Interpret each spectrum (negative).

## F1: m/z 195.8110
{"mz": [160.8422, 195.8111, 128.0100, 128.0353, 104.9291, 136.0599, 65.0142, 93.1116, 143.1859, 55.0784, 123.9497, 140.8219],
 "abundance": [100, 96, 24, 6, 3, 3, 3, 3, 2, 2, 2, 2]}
Reads as inorganic or metal-containing ion. Eluted at 7.1 min. Collision energy 30.

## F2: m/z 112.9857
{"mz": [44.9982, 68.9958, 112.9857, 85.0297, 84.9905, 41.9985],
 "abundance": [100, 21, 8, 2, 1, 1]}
Tentative composition C2F3O2-. Some main peaks are unassigned, so the spectrum may be mixed. Eluted at 7.1 min. Collision energy 30.

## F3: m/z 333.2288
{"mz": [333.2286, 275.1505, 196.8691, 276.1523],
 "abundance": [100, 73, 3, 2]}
Tentative composition C17H33O6-. Another ion of the same compound would help confirm this. Eluted at 7.1 min. Collision energy 30.
Fragment ions: 333.2286 = precursor; 275.1505 = C13H23O6-

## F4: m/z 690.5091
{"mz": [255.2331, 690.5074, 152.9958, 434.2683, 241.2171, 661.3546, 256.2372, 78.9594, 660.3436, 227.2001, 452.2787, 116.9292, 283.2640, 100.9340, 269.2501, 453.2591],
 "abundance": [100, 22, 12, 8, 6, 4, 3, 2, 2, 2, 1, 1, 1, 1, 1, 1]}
Ion C37H73NO8P-, likely [M-H]- of C37H74NO8P; structure open. Eluted at 7.1 min. Collision energy 30.
Chance of each structure for C37H74NO8P [M-H]-: LNAPE 16:0/N-16:0, CCCCCCCCCCCCCCCC(=O)NCCOP(=O)(O)OCC(O)COC(=O)CCCCCCCCCCCCCCC: 22%; CCCCCCCCCCCCCCCC(=O)OCC(COC(=O)CCCCCCCCCCCCCCC)OP(=O)(O)OCCN: 6%; something else: 72%
Fragment ions: 690.5074 = precursor; 434.2683 = C21H41NO6P-; 255.2331 = C16H31O2-; 241.2171 = C15H29O2-; 152.9958 = C3H6O5P-

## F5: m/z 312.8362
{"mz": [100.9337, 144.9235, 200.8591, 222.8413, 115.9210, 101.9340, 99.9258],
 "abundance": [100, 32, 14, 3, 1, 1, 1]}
Reads as inorganic or metal-containing ion. Eluted at 7.1 min. Collision energy 30.

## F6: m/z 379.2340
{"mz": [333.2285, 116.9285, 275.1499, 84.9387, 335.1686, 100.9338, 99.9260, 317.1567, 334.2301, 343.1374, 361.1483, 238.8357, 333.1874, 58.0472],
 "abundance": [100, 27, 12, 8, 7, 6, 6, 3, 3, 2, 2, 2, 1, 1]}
Composition C18H35O8-; not identified further. This scan alone may not settle the call. Eluted at 7.1 min. Collision energy 30.
Fragment ions: 333.2285 = C17H33O6-; 275.1499 = C13H23O6-

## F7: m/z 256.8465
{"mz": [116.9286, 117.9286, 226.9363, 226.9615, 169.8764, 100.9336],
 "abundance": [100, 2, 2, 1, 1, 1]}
Reads as inorganic or metal-containing ion. This scan alone may not settle the call. Eluted at 7.1 min. Collision energy 30.

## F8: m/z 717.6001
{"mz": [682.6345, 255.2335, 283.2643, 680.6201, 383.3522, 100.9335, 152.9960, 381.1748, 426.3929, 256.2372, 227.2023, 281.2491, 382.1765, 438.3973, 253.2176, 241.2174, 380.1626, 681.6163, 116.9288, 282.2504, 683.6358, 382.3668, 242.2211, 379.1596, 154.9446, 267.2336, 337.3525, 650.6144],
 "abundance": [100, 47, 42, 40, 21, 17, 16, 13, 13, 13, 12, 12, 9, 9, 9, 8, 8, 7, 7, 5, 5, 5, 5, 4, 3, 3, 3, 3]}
Tentative composition C42H83ClNO5-. The selected precursor is its M+1 isotope peak. The spectrum may be mixed. Eluted at 7.1 min. Collision energy 30.

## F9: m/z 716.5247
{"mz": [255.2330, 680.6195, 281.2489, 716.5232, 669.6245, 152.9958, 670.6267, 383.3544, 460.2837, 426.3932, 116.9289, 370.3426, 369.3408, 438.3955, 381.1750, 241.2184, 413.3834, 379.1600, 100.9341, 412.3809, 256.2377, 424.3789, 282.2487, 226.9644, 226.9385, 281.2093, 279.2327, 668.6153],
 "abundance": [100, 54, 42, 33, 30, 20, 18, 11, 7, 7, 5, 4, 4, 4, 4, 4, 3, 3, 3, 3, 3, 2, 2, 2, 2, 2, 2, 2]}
Ion C39H75NO8P-, likely [M-H]- of C39H76NO8P; structure open. Likely class: Glycerophospholipids. The spectrum may be mixed. Eluted at 7.1 min. Collision energy 30.
Chance of each structure for C39H76NO8P [M-H]-: LNAPE 16:0/N-18:1, CCCCCCCCC=CCCCCCCCC(=O)NCCOP(=O)(O)OCC(O)COC(=O)CCCCCCCCCCCCCCC: 24%; CCCCCCC=CCCCCCCCCCC(=O)OCC(O)COP(=O)(O)OCCNC(=O)CCCCCCCCCCCCCCC: 3%; something else: 73%
Fragment ions: 716.5232 = precursor; 460.2837 = C23H43NO6P-; 281.2489 = C18H33O2-; 255.2330 = C16H31O2-; 152.9958 = C3H6O5P-

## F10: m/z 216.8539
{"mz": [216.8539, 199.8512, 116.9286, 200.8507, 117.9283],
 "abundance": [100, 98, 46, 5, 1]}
Reads as inorganic or metal-containing ion. Eluted at 7.1 min. Collision energy 30.

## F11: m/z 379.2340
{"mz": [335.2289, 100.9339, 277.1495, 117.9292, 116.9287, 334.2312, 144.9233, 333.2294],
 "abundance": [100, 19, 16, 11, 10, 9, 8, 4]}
Composition C18H35O8-; not identified further. This scan alone may not settle the call. Some main peaks are unassigned, so the spectrum may be mixed. Eluted at 7.1 min. Collision energy 30.

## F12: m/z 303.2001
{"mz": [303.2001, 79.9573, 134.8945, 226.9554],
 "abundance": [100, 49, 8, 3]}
Ion C16H31O3S-, likely [M-H]- of C16H32O3S; structure open. This scan alone may not settle the call. Eluted at 7.1 min. Collision energy 30.
Chance of each structure for C16H32O3S [M-H]-: hexadec-2-ene-1-sulfonic acid, CCCCCCCCCCCCCC=CCS(=O)(=O)O: 30%; something else: 70%

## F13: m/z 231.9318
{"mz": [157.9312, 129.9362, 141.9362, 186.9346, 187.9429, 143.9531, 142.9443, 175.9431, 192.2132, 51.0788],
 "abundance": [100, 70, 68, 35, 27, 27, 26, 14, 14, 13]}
Reads as inorganic or metal-containing ion. Eluted at 7.1 min. Collision energy 30.

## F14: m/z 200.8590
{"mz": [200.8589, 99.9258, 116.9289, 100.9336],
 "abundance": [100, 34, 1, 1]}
Reads as inorganic or metal-containing ion. This scan alone may not settle the call. Eluted at 7.1 min. Collision energy 30.

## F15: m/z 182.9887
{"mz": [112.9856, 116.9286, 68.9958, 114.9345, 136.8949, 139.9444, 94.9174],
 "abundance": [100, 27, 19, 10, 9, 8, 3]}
Reads as inorganic or metal-containing ion. Eluted at 7.1 min. Collision energy 30.

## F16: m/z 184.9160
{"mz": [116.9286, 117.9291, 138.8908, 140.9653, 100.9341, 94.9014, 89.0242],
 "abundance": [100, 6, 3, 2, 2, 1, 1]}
Reads as inorganic or metal-containing ion. Eluted at 7.1 min. Collision energy 30.

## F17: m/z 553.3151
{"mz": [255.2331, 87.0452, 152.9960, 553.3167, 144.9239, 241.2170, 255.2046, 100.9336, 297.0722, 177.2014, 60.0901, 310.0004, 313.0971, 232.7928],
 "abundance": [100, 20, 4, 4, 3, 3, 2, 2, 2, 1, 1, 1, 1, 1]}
Tentative composition C26H50O10P-. Eluted at 7.1 min. Collision energy 30.
Fragment ions: 553.3167 = precursor; 255.2331 = C16H31O2-; 87.0452 = C4H7O2-

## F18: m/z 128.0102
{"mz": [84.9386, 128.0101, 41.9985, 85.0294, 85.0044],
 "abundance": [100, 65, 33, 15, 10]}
Composition C3H2N3O3-; not identified further. Eluted at 7.1 min. Collision energy 30.

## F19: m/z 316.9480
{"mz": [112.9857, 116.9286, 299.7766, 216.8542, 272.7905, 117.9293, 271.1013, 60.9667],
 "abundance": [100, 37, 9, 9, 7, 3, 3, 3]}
Reads as inorganic or metal-containing ion. Eluted at 7.1 min. Collision energy 30.

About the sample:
Source: Lacticaseibacillus casei
Instrument: Thermo Orbitrap Exploris 120
Preparation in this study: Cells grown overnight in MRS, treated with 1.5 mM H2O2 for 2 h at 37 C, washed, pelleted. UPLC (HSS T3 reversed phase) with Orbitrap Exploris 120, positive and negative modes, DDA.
Run details: genotype: evolved strain; treatment: hydrogen peroxide oxidative stress; dose: 1.5 mM; medium: MRS; material: bacterial cells; time: 2 hours; method: negative ion mode, reversed phase
Study: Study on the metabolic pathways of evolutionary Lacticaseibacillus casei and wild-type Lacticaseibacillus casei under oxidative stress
